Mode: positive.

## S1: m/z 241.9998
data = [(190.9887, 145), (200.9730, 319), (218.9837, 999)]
Likely inorganic or metal-containing ion. Confidence 0.80. Eluted at 33 s.

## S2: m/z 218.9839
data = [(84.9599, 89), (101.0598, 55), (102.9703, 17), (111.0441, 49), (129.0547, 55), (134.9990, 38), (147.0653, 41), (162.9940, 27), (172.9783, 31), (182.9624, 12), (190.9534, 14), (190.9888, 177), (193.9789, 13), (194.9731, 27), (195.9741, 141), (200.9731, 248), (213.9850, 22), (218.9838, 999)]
Likely inorganic or metal-containing ion. Confidence 0.80. Eluted at 34 s.

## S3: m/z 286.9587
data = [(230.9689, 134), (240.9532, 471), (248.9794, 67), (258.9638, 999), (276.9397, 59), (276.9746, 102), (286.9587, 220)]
Likely inorganic or metal-containing ion. Confidence 0.80. Eluted at 34 s.

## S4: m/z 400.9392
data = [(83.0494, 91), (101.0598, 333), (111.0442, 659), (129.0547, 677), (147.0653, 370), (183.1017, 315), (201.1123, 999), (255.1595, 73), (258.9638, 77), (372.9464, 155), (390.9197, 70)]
Likely inorganic or metal-containing ion. This scan alone may not settle the call. Confidence 0.78. Eluted at 34 s.

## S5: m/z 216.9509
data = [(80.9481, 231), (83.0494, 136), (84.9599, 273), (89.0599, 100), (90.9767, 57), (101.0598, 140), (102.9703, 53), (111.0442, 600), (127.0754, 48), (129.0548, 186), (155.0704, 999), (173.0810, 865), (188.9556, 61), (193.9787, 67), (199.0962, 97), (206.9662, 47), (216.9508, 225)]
Likely inorganic or metal-containing ion. This scan alone may not settle the call. Confidence 0.78. Eluted at 35 s.

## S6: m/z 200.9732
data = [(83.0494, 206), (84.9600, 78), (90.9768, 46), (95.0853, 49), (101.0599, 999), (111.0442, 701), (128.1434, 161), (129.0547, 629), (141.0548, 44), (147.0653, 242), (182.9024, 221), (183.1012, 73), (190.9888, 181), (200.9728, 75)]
No formula scored well. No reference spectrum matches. Eluted at 35 s.

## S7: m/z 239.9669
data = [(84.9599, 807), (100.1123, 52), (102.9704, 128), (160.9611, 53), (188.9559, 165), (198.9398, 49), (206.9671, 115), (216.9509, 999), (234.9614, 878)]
Likely inorganic or metal-containing ion. Confidence 0.80. Eluted at 36 s.

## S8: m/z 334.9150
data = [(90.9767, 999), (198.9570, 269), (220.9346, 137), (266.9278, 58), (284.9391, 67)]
Likely inorganic or metal-containing ion. Confidence 0.80. Eluted at 36 s.

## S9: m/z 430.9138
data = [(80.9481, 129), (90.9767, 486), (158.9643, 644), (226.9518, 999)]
Reads as salt cluster ion (C6H6O12Na7+). Confidence 0.84. Eluted at 37 s.

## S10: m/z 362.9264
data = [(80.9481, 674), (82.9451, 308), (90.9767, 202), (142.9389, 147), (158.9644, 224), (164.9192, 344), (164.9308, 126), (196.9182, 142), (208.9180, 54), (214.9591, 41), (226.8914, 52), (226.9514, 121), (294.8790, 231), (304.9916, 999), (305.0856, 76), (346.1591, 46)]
Likely inorganic or metal-containing ion. Confidence 0.80. Eluted at 38 s.

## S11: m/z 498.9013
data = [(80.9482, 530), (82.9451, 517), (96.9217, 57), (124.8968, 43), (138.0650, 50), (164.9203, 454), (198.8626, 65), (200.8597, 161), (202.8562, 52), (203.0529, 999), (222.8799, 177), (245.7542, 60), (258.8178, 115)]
Likely inorganic or metal-containing ion. Confidence 0.80. Eluted at 38 s.

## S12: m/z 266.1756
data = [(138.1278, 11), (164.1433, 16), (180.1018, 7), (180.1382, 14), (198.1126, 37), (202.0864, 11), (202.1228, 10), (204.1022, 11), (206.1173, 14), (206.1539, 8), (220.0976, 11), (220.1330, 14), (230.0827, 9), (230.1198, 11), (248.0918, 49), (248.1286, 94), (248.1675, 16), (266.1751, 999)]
Composition C15H24NO3+; not identified further. This scan alone may not settle the call. Eluted at 40 s.

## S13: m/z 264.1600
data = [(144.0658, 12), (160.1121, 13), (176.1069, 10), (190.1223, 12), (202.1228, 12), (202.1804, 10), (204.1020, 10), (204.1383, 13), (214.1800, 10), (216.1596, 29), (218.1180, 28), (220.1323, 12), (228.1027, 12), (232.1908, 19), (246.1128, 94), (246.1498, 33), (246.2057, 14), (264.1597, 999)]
Composition C15H22NO3+; not identified further. Eluted at 40 s.

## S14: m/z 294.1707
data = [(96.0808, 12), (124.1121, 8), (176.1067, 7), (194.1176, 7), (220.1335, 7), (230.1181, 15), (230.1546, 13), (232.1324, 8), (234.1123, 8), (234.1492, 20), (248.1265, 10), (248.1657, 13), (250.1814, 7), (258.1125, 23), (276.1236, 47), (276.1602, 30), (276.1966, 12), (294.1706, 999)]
Best ion formula, uncertain: C16H24NO4+. This scan alone may not settle the call. Confidence 0.88. Eluted at 40 s.
Assigned peaks: m/z 294.1706 C16H24NO4+ precursor; m/z 276.1602 C16H22NO3+ loss of H2O; m/z 234.1492 C14H20NO2+ loss of C2H4O2; m/z 234.1123 C13H16NO3+ loss of C3H8O; m/z 230.1546 C15H20NO+ loss of CH2O2 + H2O; m/z 230.1181 C14H16NO2+ loss of C2H8O2; m/z 220.1335 C13H18NO2+ loss of C3H6O2; m/z 194.1176 C11H16NO2+ loss of C5H8O2; m/z 176.1067 C11H14NO+ loss of C5H10O3; m/z 124.1121 C8H14N+ loss of C8H10O4; m/z 96.0808 C6H10N+ loss of C10H14O4

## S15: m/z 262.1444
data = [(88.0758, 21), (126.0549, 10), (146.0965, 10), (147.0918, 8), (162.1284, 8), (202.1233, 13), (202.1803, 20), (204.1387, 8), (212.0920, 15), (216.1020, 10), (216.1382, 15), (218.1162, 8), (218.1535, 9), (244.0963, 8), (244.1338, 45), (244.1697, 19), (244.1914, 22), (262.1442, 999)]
Best ion formula, uncertain: C15H20NO3+. Confidence 0.85. Eluted at 41 s.
Assigned peaks: m/z 262.1442 C15H20NO3+ precursor; m/z 244.1338 C15H18NO2+ loss of H2O; m/z 218.1535 C14H20NO+ loss of CO2; m/z 216.1382 C14H18NO+ loss of CH2O2; m/z 216.1020 C13H14NO2+ loss of C2H6O; m/z 204.1387 C13H18NO+ loss of C2H2O2; m/z 202.1233 C13H16NO+ loss of C2H4O2; m/z 162.1284 C11H16N+ loss of C4H4O3; m/z 146.0965 C10H12N+ loss of C5H8O3; m/z 126.0549 C6H8NO2+ loss of C9H12O; m/z 88.0758 C4H10NO+ loss of C11H10O2

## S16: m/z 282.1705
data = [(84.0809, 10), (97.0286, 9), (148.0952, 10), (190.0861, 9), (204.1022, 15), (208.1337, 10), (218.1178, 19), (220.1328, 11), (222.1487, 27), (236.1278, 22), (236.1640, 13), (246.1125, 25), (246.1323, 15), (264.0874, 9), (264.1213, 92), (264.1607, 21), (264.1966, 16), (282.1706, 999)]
Best ion formula, uncertain: C15H24NO4+. Eluted at 41 s.

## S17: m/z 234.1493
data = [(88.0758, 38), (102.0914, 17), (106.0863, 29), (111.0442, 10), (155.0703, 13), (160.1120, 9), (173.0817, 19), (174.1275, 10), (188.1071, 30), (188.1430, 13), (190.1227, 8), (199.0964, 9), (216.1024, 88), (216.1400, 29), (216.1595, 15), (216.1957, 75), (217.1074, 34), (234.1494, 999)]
Composition C14H20NO2+; not identified further. This scan alone may not settle the call. Eluted at 41 s.

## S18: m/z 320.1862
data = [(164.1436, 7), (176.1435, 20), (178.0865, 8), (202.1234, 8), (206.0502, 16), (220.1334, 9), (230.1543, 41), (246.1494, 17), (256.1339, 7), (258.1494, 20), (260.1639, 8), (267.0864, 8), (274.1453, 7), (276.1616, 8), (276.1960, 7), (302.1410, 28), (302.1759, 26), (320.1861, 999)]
Best ion formula, uncertain: C18H26NO4+. Confidence 0.85. Eluted at 41 s.
Assigned peaks: m/z 320.1861 C18H26NO4+ precursor; m/z 302.1759 C18H24NO3+ loss of H2O; m/z 276.1960 C17H26NO2+ loss of CO2; m/z 260.1639 C16H22NO2+ loss of C2H4O2; m/z 258.1494 C16H20NO2+ loss of C2H6O2; m/z 256.1339 C16H18NO2+ loss of C2H8O2; m/z 246.1494 C15H20NO2+ loss of C3H6O2; m/z 230.1543 C15H20NO+ loss of C3H6O3; m/z 220.1334 C13H18NO2+ loss of C5H8O2; m/z 202.1234 C13H16NO+ loss of C5H10O3; m/z 178.0865 C10H12NO2+ loss of C8H14O2; m/z 176.1435 C12H18N+ loss of C6H8O4; m/z 164.1436 C11H18N+ loss of C7H8O4

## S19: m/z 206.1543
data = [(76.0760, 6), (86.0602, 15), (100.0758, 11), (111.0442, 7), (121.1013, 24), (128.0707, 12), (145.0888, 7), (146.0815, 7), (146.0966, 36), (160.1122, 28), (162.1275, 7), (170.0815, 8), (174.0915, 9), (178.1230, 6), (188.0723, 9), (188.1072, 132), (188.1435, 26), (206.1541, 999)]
Best ion formula, uncertain: C13H20NO+. Eluted at 42 s.

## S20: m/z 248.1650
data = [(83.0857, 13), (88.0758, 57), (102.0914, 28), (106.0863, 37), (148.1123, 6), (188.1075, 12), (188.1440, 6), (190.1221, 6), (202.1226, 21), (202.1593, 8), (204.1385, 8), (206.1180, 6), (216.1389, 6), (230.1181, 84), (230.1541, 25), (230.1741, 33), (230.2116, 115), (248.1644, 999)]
Best ion formula, uncertain: C15H22NO2+. Eluted at 42 s.

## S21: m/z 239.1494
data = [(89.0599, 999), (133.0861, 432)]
[M+H]+ of C10H22O6, probably pentaethylene glycol, OCCOCCOCCOCCOCCO. Likely class: Organooxygen compounds. Confidence 0.90. Eluted at 42 s.
Structure candidates for C10H22O6 [M+H]+, most likely first: 0.90 pentaethylene glycol, OCCOCCOCCOCCOCCO; 0.10 not listed
Assigned peaks: m/z 133.0861 C6H13O3+ (piece *CCOCCOCCO); m/z 89.0599 C4H9O2+ (piece *CCOCCO)

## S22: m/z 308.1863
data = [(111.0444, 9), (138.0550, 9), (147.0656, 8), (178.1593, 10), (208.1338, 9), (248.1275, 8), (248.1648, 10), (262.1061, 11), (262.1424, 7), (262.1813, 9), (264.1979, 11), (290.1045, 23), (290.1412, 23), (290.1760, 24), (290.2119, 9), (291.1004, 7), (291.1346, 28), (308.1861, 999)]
Best ion formula, uncertain: C17H26NO4+. This scan alone may not settle the call. Confidence 0.82. Eluted at 43 s.
Assigned peaks: m/z 308.1861 C17H26NO4+ precursor; m/z 290.1760 C17H24NO3+ loss of H2O; m/z 262.1813 C16H24NO2+ loss of CH2O2; m/z 248.1648 C15H22NO2+ loss of C2H4O2; m/z 248.1275 C14H18NO3+ loss of C3H8O; m/z 208.1338 C12H18NO2+ loss of C5H8O2; m/z 178.1593 C12H20N+ loss of C5H6O4; m/z 147.0656 C6H11O4+ loss of C11H15N; m/z 138.0550 C7H8NO2+ loss of C10H18O2; m/z 111.0444 C6H7O2+ loss of C11H19NO2

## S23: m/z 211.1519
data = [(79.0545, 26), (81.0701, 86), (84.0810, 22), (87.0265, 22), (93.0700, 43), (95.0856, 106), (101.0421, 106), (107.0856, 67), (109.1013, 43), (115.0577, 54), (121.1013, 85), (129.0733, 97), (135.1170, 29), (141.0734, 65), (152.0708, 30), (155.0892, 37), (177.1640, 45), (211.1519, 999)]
Losses from the precursor: H2S to 177.1640, C4H8 to 155.0892. Fragments with one fitting formula: 135.1170 C10H15+, 121.1013 C9H13+, 109.1013 C8H13+, 107.0856 C8H11+, 95.0856 C7H11+, 93.0700 C7H9+, 84.0810 C5H10N+, 81.0701 C6H9+, 79.0545 C6H7+. No formula scored well. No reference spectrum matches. Eluted at 43 s.

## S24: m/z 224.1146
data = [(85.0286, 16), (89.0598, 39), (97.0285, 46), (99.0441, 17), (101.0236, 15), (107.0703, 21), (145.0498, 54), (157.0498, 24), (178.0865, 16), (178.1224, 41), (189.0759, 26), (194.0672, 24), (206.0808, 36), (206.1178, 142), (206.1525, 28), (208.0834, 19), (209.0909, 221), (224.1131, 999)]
Best ion formula, uncertain: C9H14N5O2+. Confidence 0.62. Eluted at 44 s.
Assigned peaks: m/z 224.1131 C9H14N5O2+ precursor; m/z 209.0909 C8H11N5O2+•; m/z 208.0834 C8H10N5O2+ loss of CH4; m/z 206.0808 C9H10N4O2+•; m/z 194.0672 C7H8N5O2+ loss of C2H6; m/z 99.0441 C5H7O2+ loss of C4H7N5; m/z 97.0285 C5H5O2+ loss of C4H9N5; m/z 85.0286 C4H5O2+ loss of C5H9N5

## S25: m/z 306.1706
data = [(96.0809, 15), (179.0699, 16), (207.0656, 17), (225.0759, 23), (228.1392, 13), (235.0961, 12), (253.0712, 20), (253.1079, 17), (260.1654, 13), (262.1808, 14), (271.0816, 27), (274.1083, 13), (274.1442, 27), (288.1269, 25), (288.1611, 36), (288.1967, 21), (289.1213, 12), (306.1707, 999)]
Composition C17H24NO4+; not identified further. Confidence 0.91. Eluted at 44 s.
Assigned peaks: m/z 306.1707 C17H24NO4+ precursor; m/z 274.1442 C16H20NO3+ loss of CH4O; m/z 262.1808 C16H24NO2+ loss of CO2; m/z 260.1654 C16H22NO2+ loss of CH2O2; m/z 235.0961 C13H15O4+ loss of C4H9N; m/z 228.1392 C15H18NO+ loss of C2H6O3; m/z 207.0656 C11H11O4+ loss of C6H13N; m/z 179.0699 C10H11O3+ loss of C7H13NO; m/z 96.0809 C6H10N+

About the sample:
Source given for the study: environmental samples
Acquired on: Q Exactive
Study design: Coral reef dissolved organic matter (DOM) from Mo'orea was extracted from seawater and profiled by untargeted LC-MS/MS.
Setting: coral reef, Mo'orea
Material: seawater DOM (PPL extract)
Method: Q Exactive LC-MS/MS, PPL extract
Study: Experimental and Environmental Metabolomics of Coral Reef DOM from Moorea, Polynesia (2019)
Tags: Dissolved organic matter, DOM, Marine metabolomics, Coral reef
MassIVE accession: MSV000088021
